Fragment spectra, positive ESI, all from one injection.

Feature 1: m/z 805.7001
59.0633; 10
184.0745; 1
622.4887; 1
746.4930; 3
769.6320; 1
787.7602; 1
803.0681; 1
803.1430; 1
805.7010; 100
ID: Best ion formula, uncertain: C49H93N2O6+. This ion alone may not settle the call. It comes off at 9.7 min.

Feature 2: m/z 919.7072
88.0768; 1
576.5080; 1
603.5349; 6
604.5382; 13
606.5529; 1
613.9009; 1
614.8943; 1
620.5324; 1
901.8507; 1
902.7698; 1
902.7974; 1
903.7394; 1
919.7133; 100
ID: Best ion formula, uncertain: C57H100KO6+. It comes off at 10.4 min.
Peaks: 603.5349: C39H71O4+ | 604.5382: C39H72O4+• | 919.7133: C57H100KO6+ precursor

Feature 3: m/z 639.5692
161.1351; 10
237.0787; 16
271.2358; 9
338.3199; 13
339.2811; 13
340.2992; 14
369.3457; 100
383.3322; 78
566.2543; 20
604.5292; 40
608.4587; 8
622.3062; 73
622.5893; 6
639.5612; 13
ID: Best ion formula, uncertain: C43H75O3+. This ion alone may not settle the call. It comes off at 9.6 min.

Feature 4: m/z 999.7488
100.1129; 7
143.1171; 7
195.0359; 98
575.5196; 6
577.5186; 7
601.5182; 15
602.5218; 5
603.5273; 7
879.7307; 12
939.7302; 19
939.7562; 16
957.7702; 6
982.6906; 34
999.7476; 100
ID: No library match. No formula scored well. Neutral losses: C2H4O2 to 939.7302. Fragments with one fitting formula: 100.1129 C6H14N+. It comes off at 10.4 min.

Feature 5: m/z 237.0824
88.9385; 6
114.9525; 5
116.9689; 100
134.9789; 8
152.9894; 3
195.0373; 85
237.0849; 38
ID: Probably not a sample metabolite as such: calcium adduct ion, CaC8H21O3S+. (p = 0.93). It comes off at 9.9 min.

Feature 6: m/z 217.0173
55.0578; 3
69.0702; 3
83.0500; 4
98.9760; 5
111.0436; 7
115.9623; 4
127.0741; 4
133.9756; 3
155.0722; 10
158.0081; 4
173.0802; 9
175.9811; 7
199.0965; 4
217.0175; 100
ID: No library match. No formula scored well. Fragments with one fitting formula: 83.0500 C5H7O+. It comes off at 9.8 min.

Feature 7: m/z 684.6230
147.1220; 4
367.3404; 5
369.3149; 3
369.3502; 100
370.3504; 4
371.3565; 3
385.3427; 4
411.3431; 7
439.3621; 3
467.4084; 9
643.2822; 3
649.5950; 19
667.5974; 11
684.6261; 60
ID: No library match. Ranked ion formulas (unconfirmed): C40H82N3O5+ (score 0.48, explains 62%). Neutral losses: NH3 to 667.5974. It comes off at 9.6 min.

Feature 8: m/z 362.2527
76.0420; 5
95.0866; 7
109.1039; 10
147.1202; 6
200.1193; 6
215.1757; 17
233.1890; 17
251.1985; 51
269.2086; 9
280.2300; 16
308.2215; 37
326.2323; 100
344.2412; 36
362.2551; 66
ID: C18H36NO6+; most likely C18H35NO6 as [M+H]+. No structure assigned. This scan alone may not settle the call. (p = 0.83). It comes off at 9.6 min.
Candidates for C18H35NO6 [M+H]+, with the chance of each: O=C(O)CNC(=O)CCCCCCCC(O)C(O)CCCCCCO (in silico): 14% | something else: 86%
Peaks: 233.1890: C16H25O+ (loss of C2H11NO5) | 308.2215: C18H30NO3+ (loss of 3 H2O) | 326.2323: C18H32NO4+ (loss of 2 H2O) | 344.2412: C18H34NO5+ (loss of H2O) | 362.2551: C18H36NO6+ precursor

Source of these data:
Species: Homo sapiens
Method: positive mode
Material: serum
Clinical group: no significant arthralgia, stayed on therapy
Time: 3 months
Treatment: aromatase inhibitor therapy
Title: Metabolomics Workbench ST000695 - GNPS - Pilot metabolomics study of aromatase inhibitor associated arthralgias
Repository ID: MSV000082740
